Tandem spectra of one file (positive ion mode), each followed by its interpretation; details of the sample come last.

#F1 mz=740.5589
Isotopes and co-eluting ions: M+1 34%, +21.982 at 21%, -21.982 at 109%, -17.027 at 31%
[95.0856=0.028, 121.1012=0.023, 135.1169=0.024, 205.1949=0.022, 271.2425=0.039, 279.2674=0.021, 363.2894=0.587 = C23H39O3+, 364.2617=0.243 = C18H39NO4P+, 377.3050=1.000 = C24H41O3+, 378.2770=0.176 = C19H41NO4P+, 378.3082=0.030, 391.3201=0.067 = C25H43O3+, 467.3730=0.313, 551.5059=0.095, 599.5436=0.070, 681.4830=0.078, 722.5444=0.024, 740.5545=0.075 = precursor]
-> Likely formula C42H78NO7P ([M+H]+, ion C42H79NO7P+). Class: Glycerophospholipids. Estimated probability 0.96. tR 7.9 min. Collision energy 23.

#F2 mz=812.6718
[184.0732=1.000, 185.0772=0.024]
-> Likely the lipid SM 42:3;O2 (C47H91N2O6P, [M+H]+). What was isolated is the M+1 isotope of that ion. Estimated probability 0.81. The spectrum may be mixed. tR 7.9 min. Collision energy 23.

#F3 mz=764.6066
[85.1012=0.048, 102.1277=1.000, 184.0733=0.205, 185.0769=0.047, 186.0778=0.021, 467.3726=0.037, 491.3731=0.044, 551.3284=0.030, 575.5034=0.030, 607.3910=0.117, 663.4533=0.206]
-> Likely the lipid PC 34:0 (C42H84NO8P, [M+H]+). What was isolated is the M+2 isotope of that ion. Estimated probability 0.83. The spectrum may be mixed. tR 7.9 min. Collision energy 23.

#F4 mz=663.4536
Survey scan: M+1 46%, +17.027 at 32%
[380.3523=0.101, 381.3554=0.045, 495.2656=0.209 = C30H40O4P+, 551.3280=0.790 = C34H48O4P+, 607.3904=1.000 = C38H56O4P+, 608.3945=0.023, 663.4531=0.373 = precursor]
-> Likely Tris(2,4-di-tert-butylphenyl)phosphate, CC(C)(C)c1ccc(OP(=O)(Oc2ccc(C(C)(C)C)cc2C(C)(C)C)Oc2ccc(C(C)(C)C)cc2C(C)(C)C)c(C(C)(C)C)c1 (C42H63O4P, [M+H]+). Class: Organic phosphoric acids and derivatives. Estimated probability 0.78. tR 7.9 min. Collision energy 23.
Possible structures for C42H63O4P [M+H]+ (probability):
- Tris(2,4-di-tert-butylphenyl)phosphate, CC(C)(C)c1ccc(OP(=O)(Oc2ccc(C(C)(C)C)cc2C(C)(C)C)Oc2ccc(C(C)(C)C)cc2C(C)(C)C)c(C(C)(C)C)c1: 0.78
- other: 0.22

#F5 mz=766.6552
[85.1011=0.017 = C6H13+, 86.0964=0.009, 102.1277=0.359, 103.1310=0.080, 146.9817=0.012, 184.0733=0.037 = C9H12O4+•, 469.3786=0.008, 492.3762=0.009, 493.3808=0.008, 500.3946=0.012, 502.4097=0.025 = C28H56NO6+, 553.3362=0.010, 577.5104=0.009, 608.3942=0.020, 609.3981=0.033, 625.5160=0.010, 664.4575=0.020, 665.4600=0.072, 707.4984=0.113, 708.5032=0.013, 723.4777=0.010, 766.6532=1.000 = precursor]
-> Best ion formula, uncertain: C46H88NO7+. This spectrum alone may not be enough to confirm it. Estimated probability 0.73. The spectrum may be mixed. tR 7.9 min. Collision energy 23.

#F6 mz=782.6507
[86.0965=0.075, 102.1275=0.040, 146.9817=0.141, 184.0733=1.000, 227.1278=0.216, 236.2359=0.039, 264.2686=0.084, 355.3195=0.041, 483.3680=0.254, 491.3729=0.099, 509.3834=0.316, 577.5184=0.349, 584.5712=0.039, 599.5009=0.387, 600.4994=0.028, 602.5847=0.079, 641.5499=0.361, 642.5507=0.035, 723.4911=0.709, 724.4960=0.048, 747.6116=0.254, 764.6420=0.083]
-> Not annotated. The spectrum may be mixed. tR 7.9 min. Collision energy 23.

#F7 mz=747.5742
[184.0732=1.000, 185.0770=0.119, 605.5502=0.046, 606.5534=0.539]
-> The ion is C41H81NO8P+. Class: Glycerophospholipids. What was isolated is the M+1 isotope of that ion. Estimated probability 0.98. The spectrum may be mixed. tR 7.9 min. Collision energy 23.

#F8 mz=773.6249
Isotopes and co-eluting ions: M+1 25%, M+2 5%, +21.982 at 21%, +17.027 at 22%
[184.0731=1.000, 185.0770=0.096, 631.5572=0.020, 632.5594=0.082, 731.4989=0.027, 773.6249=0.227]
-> Likely the lipid PC O-36:2 (C44H86NO7P, [M+H]+). What was isolated is the M+1 isotope of that ion. Estimated probability 0.90. tR 7.9 min. Collision energy 23.

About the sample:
Organism or sample type: Homo sapiens
Acquired on: Thermo Orbitrap Exploris 240
Study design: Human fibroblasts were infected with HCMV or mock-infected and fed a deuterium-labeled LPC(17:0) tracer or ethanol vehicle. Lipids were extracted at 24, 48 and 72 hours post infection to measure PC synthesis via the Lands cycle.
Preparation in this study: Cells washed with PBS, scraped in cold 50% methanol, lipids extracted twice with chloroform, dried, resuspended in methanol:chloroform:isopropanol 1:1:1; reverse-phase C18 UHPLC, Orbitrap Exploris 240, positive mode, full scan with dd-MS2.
Sample: strain: HFF-hTERT fibroblasts; treatment: HCMV infection (TB40/E-GFP); material: cultured fibroblast cells; time: 72 hours post infection
Study: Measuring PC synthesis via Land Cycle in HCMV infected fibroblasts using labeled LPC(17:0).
